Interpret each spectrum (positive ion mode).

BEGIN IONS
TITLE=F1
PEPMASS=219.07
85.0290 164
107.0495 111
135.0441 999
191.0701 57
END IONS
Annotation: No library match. No formula scored well. By mass alone: 85.0290 C4H5O2+. RT = 42 s

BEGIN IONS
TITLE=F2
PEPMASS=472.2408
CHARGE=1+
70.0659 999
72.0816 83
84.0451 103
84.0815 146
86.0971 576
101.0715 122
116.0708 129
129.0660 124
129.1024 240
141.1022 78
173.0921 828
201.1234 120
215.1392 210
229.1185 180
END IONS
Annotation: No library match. No formula scored well. By mass alone: 173.0921 C7H13N2O3+, 141.1022 C7H13N2O+, 129.1024 C6H13N2O+, 129.0660 C5H9N2O2+, 116.0708 C5H10NO2+, 101.0715 C4H9N2O+, 86.0971 C5H12N+, 84.0815 C5H10N+, 84.0451 C4H6NO+. Commonly read as 86.0971 (leucine or isoleucine immonium), though other structures fit. RT = 46 s

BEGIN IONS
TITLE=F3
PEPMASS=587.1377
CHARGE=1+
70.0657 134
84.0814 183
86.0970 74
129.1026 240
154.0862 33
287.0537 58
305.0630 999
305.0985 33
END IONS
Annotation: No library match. No formula scored well. By mass alone: 129.1026 C6H13N2O+, 86.0970 C5H12N+, 84.0814 C5H10N+, 70.0657 C4H8N+. Commonly read as 84.0814 (lysine or pipecolate immonium), though other structures fit. RT = 49 s

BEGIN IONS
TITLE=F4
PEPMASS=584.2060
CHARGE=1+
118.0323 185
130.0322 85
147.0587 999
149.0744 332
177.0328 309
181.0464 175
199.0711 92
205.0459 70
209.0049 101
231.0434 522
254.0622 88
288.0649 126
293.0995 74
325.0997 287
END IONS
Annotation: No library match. No formula scored well. RT = 57 s

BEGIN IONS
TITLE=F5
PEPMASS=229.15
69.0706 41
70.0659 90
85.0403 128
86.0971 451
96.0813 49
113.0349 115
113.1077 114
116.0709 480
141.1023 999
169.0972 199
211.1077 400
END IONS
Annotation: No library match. No formula scored well. By mass alone: 113.1077 C6H13N2+, 86.0971 C5H12N+. Commonly read as 86.0971 (leucine or isoleucine immonium), though other structures fit. RT = 46 s

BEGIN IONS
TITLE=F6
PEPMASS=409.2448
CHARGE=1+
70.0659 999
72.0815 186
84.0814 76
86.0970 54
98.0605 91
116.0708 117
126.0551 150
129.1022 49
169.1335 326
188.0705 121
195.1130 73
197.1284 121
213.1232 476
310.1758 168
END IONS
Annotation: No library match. No formula scored well. By mass alone: 126.0551 C6H8NO2+, 116.0708 C5H10NO2+, 98.0605 C5H8NO+, 86.0970 C5H12N+, 84.0814 C5H10N+, 72.0815 C4H10N+, 70.0659 C4H8N+. Commonly read as 70.0659 (proline immonium), though other structures fit. RT = 34 s

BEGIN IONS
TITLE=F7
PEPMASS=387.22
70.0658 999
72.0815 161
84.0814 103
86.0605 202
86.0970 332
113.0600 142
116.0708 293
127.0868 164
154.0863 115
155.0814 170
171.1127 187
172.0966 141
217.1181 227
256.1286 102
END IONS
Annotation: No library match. No formula scored well. By mass alone: 154.0863 C8H12NO2+, 127.0868 C6H11N2O+, 116.0708 C5H10NO2+, 113.0600 C6H9O2+, 86.0970 C5H12N+, 86.0605 C4H8NO+, 84.0814 C5H10N+, 72.0815 C4H10N+, 70.0658 C4H8N+. Commonly read as 86.0970 (leucine or isoleucine immonium), 70.0658 (proline immonium), though other structures fit. RT = 38 s

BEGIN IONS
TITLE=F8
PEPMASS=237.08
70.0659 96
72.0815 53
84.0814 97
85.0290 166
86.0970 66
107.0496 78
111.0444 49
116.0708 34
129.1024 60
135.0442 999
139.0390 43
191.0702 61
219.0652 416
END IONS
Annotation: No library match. No formula scored well. By mass alone: 107.0496 C7H7O+, 85.0290 C4H5O2+, 84.0814 C5H10N+, 72.0815 C4H10N+. RT = 46 s

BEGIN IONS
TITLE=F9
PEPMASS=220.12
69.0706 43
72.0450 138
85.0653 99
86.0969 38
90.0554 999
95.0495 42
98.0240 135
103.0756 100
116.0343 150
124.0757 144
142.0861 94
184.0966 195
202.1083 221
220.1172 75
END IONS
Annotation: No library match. No formula scored well. By mass alone: 116.0343 C4H6NO3+, 103.0756 C5H11O2+, 90.0554 C3H8NO2+, 85.0653 C5H9O+, 72.0450 C3H6NO+. RT = 26 s

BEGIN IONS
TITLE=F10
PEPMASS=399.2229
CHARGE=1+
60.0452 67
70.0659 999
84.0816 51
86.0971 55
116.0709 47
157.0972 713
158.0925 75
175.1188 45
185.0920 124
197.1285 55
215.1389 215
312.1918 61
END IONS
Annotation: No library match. No formula scored well. By mass alone: 158.0925 C6H12N3O2+, 157.0972 C7H13N2O2+, 86.0971 C5H12N+, 84.0816 C5H10N+. RT = 42 s

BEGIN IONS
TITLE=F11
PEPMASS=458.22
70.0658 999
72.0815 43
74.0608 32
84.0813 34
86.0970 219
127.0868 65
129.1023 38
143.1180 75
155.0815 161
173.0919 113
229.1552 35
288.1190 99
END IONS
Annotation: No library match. No formula scored well. By mass alone: 143.1180 C7H15N2O+, 127.0868 C6H11N2O+, 86.0970 C5H12N+, 70.0658 C4H8N+. Commonly read as 86.0970 (leucine or isoleucine immonium), 70.0658 (proline immonium), though other structures fit. RT = 57 s

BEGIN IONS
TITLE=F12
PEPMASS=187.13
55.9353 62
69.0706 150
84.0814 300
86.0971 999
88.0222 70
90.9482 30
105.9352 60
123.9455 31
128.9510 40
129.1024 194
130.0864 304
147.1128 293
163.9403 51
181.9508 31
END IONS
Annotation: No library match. No formula scored well. By mass alone: 147.1128 C6H15N2O2+, 130.0864 C6H12NO2+, 129.1024 C6H13N2O+. RT = 21 s

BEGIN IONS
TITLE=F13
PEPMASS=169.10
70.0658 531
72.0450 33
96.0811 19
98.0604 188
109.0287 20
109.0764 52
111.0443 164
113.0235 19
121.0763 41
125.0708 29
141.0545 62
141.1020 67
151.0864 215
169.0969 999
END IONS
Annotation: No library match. No formula scored well. RT = 25 s

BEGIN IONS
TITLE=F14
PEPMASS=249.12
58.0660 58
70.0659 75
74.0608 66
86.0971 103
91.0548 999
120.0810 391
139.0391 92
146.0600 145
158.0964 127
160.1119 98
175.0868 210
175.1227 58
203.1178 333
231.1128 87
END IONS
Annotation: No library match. No formula scored well. By mass alone: 139.0391 C7H7O3+, 120.0810 C8H10N+, 91.0548 C7H7+, 86.0971 C5H12N+, 74.0608 C3H8NO+, 70.0659 C4H8N+. Commonly read as 120.0810 (phenylalanine immonium), 91.0548 (benzyl or tropylium), though other structures fit. RT = 54 s

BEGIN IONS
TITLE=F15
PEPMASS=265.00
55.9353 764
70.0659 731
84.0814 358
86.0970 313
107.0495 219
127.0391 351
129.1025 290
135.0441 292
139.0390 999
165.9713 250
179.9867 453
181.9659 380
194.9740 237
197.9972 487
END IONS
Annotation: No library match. No formula scored well. By mass alone: 139.0390 C7H7O3+, 127.0391 C6H7O3+, 107.0495 C7H7O+. RT = 33 s

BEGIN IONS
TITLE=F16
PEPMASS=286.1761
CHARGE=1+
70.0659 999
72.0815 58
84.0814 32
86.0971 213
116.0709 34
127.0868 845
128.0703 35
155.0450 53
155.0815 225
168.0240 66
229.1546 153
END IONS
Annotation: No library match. No formula scored well. By mass alone: 155.0815 C7H11N2O2+, 127.0868 C6H11N2O+, 86.0971 C5H12N+, 72.0815 C4H10N+. Commonly read as 86.0971 (leucine or isoleucine immonium), though other structures fit. RT = 52 s

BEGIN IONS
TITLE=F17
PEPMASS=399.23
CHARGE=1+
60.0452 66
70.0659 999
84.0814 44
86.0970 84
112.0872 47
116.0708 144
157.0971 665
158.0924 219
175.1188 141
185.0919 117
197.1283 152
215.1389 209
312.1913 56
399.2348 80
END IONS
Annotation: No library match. No formula scored well. By mass alone: 116.0708 C5H10NO2+, 86.0970 C5H12N+, 70.0659 C4H8N+. Commonly read as 70.0659 (proline immonium), though other structures fit. RT = 38 s

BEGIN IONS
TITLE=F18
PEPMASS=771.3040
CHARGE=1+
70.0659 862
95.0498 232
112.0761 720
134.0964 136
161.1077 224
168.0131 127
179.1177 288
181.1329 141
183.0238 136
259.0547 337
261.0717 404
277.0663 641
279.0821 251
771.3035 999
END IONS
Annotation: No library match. No formula scored well. By mass alone: 161.1077 C10H13N2+, 134.0964 C9H12N+, 112.0761 C6H10NO+, 95.0498 C6H7O+. RT = 33 s

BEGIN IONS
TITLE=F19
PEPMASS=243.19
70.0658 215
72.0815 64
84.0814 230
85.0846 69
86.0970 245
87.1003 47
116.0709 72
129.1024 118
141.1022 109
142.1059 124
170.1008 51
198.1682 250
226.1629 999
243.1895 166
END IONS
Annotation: Tentative composition C12H24N3O2+. The selected precursor is its M+1 isotope peak. RT = 27 s

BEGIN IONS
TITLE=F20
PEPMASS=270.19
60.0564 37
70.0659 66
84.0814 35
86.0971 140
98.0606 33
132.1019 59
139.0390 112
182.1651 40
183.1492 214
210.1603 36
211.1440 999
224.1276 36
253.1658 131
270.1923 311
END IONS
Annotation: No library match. No formula scored well. By mass alone: 86.0971 C5H12N+, 70.0659 C4H8N+. RT = 34 s

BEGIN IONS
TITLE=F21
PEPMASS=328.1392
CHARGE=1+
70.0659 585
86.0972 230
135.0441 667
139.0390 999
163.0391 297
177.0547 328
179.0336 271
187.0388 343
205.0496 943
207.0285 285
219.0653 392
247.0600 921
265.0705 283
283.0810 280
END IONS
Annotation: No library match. No formula scored well. By mass alone: 139.0390 C7H7O3+, 86.0972 C5H12N+. Commonly read as 86.0972 (leucine or isoleucine immonium), though other structures fit. RT = 44 s

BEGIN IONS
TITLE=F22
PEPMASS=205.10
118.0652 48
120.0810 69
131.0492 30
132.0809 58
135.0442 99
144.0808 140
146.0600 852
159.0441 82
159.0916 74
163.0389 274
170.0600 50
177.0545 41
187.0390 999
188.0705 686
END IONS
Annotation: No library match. No formula scored well. RT = 45 s

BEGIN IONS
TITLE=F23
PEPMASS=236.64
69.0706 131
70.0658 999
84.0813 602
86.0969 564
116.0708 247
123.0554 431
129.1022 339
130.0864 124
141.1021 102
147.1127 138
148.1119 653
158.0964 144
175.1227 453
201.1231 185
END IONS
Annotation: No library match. No formula scored well. RT = 30 s

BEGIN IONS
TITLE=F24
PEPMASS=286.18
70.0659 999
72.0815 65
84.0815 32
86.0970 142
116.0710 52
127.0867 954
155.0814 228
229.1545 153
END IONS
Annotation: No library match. No formula scored well. By mass alone: 116.0710 C5H10NO2+, 86.0970 C5H12N+, 72.0815 C4H10N+, 70.0659 C4H8N+. Commonly read as 70.0659 (proline immonium), though other structures fit. RT = 56 s

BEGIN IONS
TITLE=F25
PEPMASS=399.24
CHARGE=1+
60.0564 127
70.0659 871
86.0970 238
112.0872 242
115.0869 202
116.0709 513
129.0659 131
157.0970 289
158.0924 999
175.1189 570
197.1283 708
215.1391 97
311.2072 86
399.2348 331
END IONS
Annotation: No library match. No formula scored well. By mass alone: 129.0659 C5H9N2O2+, 116.0709 C5H10NO2+, 115.0869 C5H11N2O+, 112.0872 C5H10N3+, 86.0970 C5H12N+, 70.0659 C4H8N+. Commonly read as 86.0970 (leucine or isoleucine immonium), 70.0659 (proline immonium), though other structures fit. RT = 36 s

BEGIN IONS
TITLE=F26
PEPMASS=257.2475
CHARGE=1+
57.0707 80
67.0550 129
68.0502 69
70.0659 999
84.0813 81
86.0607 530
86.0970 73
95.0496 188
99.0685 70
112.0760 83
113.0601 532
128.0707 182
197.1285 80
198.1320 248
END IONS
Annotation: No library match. No formula scored well. RT = 21 s

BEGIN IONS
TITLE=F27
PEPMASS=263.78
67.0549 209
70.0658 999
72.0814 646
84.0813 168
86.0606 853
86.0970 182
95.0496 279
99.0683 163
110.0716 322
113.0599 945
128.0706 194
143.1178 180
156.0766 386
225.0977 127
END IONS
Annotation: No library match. No formula scored well. RT = 24 s

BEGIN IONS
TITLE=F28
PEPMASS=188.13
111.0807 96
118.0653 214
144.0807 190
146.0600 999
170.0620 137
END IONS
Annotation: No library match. No formula scored well. By mass alone: 118.0653 C8H8N+, 111.0807 C7H11O+. RT = 31 s

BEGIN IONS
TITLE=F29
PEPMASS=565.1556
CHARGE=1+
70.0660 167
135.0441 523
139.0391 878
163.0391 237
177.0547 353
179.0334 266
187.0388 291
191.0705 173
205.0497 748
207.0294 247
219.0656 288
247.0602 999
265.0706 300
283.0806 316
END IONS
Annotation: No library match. No formula scored well. By mass alone: 139.0391 C7H7O3+. RT = 44 s

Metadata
Organism: Penicillium sp.
MS platform: Q-Exactive Plus
Preparation in this study: Q-Exactive Plus, data-dependent MS2, positive mode.
Method: Q-Exactive Plus, ddMS2, positive mode
Medium: potato dextrose broth, SPE-depleted
Dataset: Penicillium sp SPE DepletedMedia
Accession: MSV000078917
